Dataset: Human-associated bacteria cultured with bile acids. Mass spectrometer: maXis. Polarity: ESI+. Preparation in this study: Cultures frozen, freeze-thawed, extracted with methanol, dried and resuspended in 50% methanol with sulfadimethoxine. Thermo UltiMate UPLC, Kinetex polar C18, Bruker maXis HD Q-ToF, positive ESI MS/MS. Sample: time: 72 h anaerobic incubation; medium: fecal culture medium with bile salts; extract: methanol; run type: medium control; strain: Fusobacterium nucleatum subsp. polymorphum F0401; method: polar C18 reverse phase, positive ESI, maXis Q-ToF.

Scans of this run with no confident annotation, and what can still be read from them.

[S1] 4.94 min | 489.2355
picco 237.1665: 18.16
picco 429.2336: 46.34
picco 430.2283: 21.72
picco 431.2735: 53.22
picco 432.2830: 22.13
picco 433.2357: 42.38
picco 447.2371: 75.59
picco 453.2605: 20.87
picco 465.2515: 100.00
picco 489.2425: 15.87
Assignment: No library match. Formula: undetermined. Neutral losses: HCl to 453.2605.

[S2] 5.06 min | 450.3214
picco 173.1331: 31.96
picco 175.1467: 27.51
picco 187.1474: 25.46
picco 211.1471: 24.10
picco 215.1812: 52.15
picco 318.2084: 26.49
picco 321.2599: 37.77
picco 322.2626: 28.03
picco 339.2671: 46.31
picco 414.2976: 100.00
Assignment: The ion is C26H44NO5+. This scan alone may not settle the call.

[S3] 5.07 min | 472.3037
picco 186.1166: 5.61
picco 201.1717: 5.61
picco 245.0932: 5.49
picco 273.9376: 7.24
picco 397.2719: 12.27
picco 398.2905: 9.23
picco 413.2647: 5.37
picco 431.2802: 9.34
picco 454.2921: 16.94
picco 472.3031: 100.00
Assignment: [M+Na]+ of C26H43NO5; a weak lead is glycodeoxycholic acid, CC(CCC(=O)NCC(=O)O)C1CCC2C3CCC4CC(O)CCC4(C)C3CC(O)C12C or something close to it. Confidence 0.56.
Fragment ions: 397.2719 C24H38NaO3+; 398.2905 C22H40NO5+; 413.2647 C24H38NaO4+; 431.2802 C26H39O5+; 454.2921 C26H41NNaO4+; 472.3031 C26H43NNaO5+ (precursor)
Candidates for C26H43NO5 [M+Na]+, with the chance of each: glycodeoxycholic acid, CC(CCC(=O)NCC(=O)O)C1CCC2C3CCC4CC(O)CCC4(C)C3CC(O)C12C (0.20); none of these (0.80)

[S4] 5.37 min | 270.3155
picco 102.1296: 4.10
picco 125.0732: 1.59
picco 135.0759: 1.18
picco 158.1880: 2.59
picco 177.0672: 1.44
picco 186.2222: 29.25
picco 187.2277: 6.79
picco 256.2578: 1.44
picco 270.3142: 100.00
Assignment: The ion is C18H40N+. This scan alone may not settle the call. Confidence 0.97.
Fragment ions: 186.2222 C12H28N+; 270.3142 C18H40N+ (precursor)

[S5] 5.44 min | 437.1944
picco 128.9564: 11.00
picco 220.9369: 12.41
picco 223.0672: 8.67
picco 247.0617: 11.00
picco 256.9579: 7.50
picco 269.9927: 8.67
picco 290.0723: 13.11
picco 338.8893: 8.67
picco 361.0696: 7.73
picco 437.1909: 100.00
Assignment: Best ion formula, uncertain: C24H30NaO6+. This scan alone may not settle the call.

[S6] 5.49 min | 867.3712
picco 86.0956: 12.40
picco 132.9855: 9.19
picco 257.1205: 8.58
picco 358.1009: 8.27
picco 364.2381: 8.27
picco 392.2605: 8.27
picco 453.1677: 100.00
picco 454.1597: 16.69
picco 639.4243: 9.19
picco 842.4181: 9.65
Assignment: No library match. Formula: undetermined. By mass alone: 86.0956 C5H12N+.

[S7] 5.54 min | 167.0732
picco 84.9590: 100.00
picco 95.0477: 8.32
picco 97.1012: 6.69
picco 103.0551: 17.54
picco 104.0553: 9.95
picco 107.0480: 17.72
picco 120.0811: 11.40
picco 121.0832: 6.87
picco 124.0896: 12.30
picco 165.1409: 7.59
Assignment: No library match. Formula: undetermined. By mass alone: 103.0551 C8H7+.

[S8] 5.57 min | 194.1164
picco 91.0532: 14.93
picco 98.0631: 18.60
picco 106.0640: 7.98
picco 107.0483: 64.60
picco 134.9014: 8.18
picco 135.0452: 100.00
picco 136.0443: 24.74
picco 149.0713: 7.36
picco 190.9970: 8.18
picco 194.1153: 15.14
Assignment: The ion is C11H16NO2+. This scan alone may not settle the call.

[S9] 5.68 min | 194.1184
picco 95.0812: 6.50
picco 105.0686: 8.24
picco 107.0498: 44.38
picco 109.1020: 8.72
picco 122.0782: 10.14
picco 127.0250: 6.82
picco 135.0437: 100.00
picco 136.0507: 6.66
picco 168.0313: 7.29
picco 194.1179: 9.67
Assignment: The ion is C11H16NO2+. This scan alone may not settle the call. Confidence 0.98.
Fragment ions: 107.0498 C7H7O+; 109.1020 C8H13+; 135.0437 C8H7O2+; 194.1179 C11H16NO2+ (precursor)
Candidates for C11H16NO2 [M]+, with the chance of each: (4-carboxyphenyl)methyl-trimethylazanium, C[N+](C)(C)Cc1ccc(C(=O)O)cc1 (0.24); none of these (0.76)

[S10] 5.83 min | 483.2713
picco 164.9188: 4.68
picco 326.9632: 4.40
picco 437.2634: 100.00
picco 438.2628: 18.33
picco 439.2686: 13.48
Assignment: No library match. Formula candidates: C24H39N2O8+ (score 0.53, explains 52%). If right, neutral C24H38N2O8, [M+H]+.

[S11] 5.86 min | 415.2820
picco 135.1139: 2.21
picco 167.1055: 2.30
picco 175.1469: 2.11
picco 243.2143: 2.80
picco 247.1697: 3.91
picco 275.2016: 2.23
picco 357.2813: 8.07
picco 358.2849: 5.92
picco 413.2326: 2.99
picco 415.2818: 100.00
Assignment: The ion is C24H40NaO4+.

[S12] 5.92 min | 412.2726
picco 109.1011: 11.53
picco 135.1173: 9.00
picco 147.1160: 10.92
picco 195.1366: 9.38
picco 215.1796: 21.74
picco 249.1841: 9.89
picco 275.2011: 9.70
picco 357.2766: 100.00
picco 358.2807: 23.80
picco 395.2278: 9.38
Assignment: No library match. Formula: undetermined. By mass alone: 147.1160 C11H15+, 135.1173 C10H15+, 109.1011 C8H13+.

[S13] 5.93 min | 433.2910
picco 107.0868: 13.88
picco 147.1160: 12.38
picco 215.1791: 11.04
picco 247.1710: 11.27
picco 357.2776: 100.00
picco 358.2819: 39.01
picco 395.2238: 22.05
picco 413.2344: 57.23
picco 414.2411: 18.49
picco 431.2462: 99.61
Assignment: The ion is C24H42NaO5+. Another ion of the same compound would help confirm this.

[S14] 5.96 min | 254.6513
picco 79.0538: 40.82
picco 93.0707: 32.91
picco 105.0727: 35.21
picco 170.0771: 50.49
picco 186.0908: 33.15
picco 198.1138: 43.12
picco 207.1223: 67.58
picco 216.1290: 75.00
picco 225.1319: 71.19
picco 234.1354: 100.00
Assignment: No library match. Formula: undetermined.

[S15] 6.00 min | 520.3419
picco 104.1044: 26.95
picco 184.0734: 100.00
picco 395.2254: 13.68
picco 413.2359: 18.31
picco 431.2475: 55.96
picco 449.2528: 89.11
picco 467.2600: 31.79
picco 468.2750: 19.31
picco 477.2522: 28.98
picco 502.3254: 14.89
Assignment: Best ion formula, uncertain: C26H51NO7P+.

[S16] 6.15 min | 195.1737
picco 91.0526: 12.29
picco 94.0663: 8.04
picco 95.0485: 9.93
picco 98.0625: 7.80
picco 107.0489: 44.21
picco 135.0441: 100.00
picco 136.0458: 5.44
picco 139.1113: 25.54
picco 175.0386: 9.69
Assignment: Best ion formula, uncertain: C13H23O+. Much of the strong signal is not assigned to this ion.

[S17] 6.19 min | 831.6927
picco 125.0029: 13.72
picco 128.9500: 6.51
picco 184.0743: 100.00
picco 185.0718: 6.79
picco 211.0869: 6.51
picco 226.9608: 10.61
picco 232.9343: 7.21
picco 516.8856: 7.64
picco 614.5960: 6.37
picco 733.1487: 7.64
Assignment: Best ion formula, uncertain: C47H96N2O7P+.
Fragment ions: 184.0743 C5H15NO4P+; 211.0869 C13H11N2O+

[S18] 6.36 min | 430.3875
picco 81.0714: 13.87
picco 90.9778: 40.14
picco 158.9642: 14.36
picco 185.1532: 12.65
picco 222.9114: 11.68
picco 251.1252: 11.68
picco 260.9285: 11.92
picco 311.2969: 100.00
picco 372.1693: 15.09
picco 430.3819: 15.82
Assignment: Best ion formula, uncertain: C25H52NO4+. This scan alone may not settle the call. Much of the strong signal is not assigned to this ion.

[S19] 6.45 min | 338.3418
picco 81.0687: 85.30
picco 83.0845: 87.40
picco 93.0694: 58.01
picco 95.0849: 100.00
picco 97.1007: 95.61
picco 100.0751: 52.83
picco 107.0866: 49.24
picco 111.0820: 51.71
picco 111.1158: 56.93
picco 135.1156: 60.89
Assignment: The ion is C22H44NO+. This scan alone may not settle the call.

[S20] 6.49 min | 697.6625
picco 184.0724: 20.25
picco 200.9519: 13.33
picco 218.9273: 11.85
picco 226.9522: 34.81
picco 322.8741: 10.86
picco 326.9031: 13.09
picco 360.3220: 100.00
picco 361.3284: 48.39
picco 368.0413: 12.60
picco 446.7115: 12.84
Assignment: Likely inorganic or metal-containing ion. Confidence 0.65.

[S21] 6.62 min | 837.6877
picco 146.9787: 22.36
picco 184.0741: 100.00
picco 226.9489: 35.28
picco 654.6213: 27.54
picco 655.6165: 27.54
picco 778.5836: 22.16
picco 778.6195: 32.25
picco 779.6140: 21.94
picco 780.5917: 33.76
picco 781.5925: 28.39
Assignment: Best ion formula, uncertain: C47H95N2NaO6P+. This scan alone may not settle the call.

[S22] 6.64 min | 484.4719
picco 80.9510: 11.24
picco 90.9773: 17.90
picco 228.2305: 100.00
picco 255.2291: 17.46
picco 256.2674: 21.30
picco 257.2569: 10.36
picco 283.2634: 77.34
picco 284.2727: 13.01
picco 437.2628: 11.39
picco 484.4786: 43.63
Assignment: Best ion formula, uncertain: C30H62NO3+. This scan alone may not settle the call.

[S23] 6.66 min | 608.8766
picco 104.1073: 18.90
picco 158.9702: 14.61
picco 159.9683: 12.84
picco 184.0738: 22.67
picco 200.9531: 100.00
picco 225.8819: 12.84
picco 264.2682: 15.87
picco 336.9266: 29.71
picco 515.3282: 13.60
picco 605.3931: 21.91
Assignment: Likely inorganic or metal-containing ion. This scan alone may not settle the call. Confidence 0.77.

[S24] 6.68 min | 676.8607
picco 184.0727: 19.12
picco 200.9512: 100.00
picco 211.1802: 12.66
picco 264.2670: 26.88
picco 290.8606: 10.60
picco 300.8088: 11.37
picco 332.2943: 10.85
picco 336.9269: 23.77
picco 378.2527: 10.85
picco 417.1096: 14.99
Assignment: Likely inorganic or metal-containing ion. This scan alone may not settle the call. Confidence 0.78.

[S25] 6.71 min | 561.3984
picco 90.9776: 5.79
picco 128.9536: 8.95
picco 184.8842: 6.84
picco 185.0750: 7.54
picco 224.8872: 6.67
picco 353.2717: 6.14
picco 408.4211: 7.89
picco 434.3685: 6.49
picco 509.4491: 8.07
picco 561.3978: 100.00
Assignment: Best ion formula, uncertain: C28H58NaO9+. This scan alone may not settle the call.

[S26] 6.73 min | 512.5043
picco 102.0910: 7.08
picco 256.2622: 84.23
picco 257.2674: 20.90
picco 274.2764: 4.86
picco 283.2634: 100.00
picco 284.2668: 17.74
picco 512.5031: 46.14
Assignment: The ion is C32H66NO3+. This scan alone may not settle the call. Confidence 0.94.
Fragment ions: 102.0910 C5H12NO+; 256.2622 C16H34NO+; 283.2634 C18H35O2+; 512.5031 C32H66NO3+ (precursor)

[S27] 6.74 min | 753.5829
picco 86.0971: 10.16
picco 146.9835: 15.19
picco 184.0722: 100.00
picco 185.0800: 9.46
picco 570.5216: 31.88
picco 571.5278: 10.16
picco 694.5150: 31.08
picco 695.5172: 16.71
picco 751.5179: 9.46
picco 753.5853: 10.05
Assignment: Best ion formula, uncertain: C41H83N2NaO6P+. Confidence 0.81.
Fragment ions: 86.0971 C5H12N+; 146.9835 C4H4O4P+; 694.5150 C38H74NNaO6P+; 753.5853 C41H83N2NaO6P+ (precursor)

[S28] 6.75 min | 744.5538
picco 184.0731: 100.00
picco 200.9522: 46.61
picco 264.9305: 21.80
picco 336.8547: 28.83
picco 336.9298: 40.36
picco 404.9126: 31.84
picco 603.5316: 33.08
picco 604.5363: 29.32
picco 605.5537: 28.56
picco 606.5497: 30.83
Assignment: Best ion formula, uncertain: C41H79NO8P+.

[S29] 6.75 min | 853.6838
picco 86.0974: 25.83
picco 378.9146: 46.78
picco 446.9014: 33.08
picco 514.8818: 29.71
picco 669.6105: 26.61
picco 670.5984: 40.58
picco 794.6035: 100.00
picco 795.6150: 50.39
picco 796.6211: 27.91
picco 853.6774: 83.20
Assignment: Best ion formula, uncertain: C49H94N2O7P+. This scan alone may not settle the call.

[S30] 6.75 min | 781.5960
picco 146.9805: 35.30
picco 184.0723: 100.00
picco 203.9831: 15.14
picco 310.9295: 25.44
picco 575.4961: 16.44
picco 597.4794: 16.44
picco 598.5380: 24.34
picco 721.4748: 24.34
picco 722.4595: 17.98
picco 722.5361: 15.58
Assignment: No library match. Formula: undetermined.

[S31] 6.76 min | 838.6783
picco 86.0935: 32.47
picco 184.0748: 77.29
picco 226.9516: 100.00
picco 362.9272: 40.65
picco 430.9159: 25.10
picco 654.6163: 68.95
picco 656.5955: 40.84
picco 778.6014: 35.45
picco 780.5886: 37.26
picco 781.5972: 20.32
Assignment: Best ion formula, uncertain: C46H94N3NaO6P+. Another ion of the same compound would help confirm this.

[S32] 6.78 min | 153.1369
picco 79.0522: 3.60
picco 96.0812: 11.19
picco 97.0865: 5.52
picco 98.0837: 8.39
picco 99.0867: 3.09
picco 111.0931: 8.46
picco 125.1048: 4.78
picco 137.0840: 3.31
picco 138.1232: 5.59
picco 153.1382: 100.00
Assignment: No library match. Formula: undetermined. Neutral losses: C2H4 to 125.1048.

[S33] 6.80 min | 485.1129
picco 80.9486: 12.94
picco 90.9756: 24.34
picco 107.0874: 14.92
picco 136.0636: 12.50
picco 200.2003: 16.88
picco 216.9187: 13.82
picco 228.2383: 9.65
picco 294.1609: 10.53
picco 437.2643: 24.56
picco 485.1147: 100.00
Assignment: Best ion formula, uncertain: C23H21F3N2NaO3S+. Another ion of the same compound would help confirm this.

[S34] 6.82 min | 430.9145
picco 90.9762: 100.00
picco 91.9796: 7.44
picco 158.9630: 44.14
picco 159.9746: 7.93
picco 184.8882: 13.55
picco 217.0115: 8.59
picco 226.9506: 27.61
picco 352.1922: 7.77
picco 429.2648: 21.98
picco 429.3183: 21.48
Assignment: Likely inorganic or metal-containing ion. This scan alone may not settle the call. Confidence 0.78.
